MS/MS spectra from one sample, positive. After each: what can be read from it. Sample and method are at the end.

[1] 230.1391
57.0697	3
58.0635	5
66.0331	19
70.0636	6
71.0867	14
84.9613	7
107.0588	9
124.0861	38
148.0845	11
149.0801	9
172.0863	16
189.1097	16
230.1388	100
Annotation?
Tentative composition C12H16N5+. The call may need more than this one scan.

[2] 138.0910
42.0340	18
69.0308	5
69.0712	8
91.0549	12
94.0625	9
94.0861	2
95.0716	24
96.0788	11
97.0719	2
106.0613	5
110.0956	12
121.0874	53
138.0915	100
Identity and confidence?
C8H12NO+; most likely C8H11NO as [M+H]+. No structure assigned. A better scan would help confirm this.
Peaks: 138.0915 precursor; 121.0874 C8H11N+•; 110.0956 C7H12N+; 91.0549 C7H7+; 42.0340 C2H4N+
Possible structures for C8H11NO [M+H]+ (probability): 3-ethyl-2-methyl-1-oxidopyridin-1-ium, CCc1ccc[n+]([O-])c1C: 6%; C=C1C=C[N+]2([O-])CCCC12 (in silico): 3%; N,N-Dimethylaniline N-oxide, C[N+](C)([O-])c1ccccc1: 3%; other: 88%

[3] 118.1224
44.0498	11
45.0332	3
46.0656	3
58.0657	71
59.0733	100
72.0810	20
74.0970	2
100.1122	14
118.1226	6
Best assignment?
Likely N,N-Diethylethanolamine, CCN(CC)CCO (C6H15NO, [M+H]+). Class: Organonitrogen compounds.
Peaks: 118.1226 precursor; 100.1122 C6H14N+; 72.0810 C4H10N+; 58.0657 C3H8N+; 44.0498 C2H6N+
Possible structures for C6H15NO [M+H]+ (probability): N,N-Diethylethanolamine, CCN(CC)CCO: 80%; other: 20%

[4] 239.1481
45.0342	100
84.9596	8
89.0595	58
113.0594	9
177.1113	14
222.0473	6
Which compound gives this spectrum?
Likely pentaethylene glycol, OCCOCCOCCOCCOCCO (C10H22O6, [M+H]+).
Peaks: 177.1113 C8H17O4+ (piece *CCOCCOCCOCCO); 113.0594 C6H9O2+; 89.0595 C4H9O2+ (piece *CCOCCO); 45.0342 C2H5O+
Possible structures for C10H22O6 [M+H]+ (probability): pentaethylene glycol, OCCOCCOCCOCCOCCO: 80%; other: 20%

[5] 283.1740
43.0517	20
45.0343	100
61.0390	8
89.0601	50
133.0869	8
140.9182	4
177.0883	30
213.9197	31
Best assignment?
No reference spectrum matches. Formula: undetermined. Fragments with one fitting formula: 89.0601 C4H9O2+, 45.0343 C2H5O+. Possible markers: 89.0601 (polyethylene glycol unit).

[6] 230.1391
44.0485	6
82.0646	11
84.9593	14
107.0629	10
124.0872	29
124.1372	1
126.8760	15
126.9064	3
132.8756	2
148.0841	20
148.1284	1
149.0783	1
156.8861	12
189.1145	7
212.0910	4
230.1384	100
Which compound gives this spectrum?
Tentative composition C12H16N5+. The call may need more than this one scan.

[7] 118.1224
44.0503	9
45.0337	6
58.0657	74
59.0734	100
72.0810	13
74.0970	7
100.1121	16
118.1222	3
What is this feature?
Likely N,N-Diethylethanolamine, CCN(CC)CCO (C6H15NO, [M+H]+). Class: Organonitrogen compounds.
Peaks: 118.1222 precursor; 100.1121 C6H14N+; 74.0970 C4H12N+; 72.0810 C4H10N+; 58.0657 C3H8N+; 45.0337 C2H5O+; 44.0503 C2H6N+
Possible structures for C6H15NO [M+H]+ (probability): N,N-Diethylethanolamine, CCN(CC)CCO: 80%; other: 20%

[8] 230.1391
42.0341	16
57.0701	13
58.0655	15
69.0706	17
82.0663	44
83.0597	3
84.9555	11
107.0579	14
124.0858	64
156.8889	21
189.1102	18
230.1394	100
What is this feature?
Tentative composition C12H16N5+.
Peaks: 230.1394 precursor; 124.0858 C6H10N3+; 83.0597 C4H7N2+; 69.0706 C5H9+; 58.0655 C3H8N+; 57.0701 C4H9+; 42.0341 C2H4N+

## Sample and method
Source: Homo sapiens
Instrument: 6545 Q-TOF LC/MS
Study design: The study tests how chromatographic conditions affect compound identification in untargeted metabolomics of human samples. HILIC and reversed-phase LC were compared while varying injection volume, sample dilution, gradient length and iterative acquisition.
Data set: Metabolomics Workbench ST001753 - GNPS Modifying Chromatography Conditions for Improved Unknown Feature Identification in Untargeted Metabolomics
